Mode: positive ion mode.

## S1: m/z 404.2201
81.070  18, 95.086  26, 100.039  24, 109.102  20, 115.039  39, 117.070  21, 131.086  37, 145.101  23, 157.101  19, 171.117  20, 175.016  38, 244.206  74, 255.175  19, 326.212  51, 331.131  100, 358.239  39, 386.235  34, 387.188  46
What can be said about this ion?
By mass alone: 171.117 C13H15+, 157.101 C12H13+, 145.101 C11H13+, 131.086 C10H11+, 117.070 C9H9+, 115.039 C5H7O3+, 109.102 C8H13+, 100.039 C4H6NO2+, 95.086 C7H11+, 81.070 C6H9+. It comes off at 567 s.

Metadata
Source given for the study: Ocean Environmental Samples
Acquired on: Q Exactive
Method: Q Exactive
Title: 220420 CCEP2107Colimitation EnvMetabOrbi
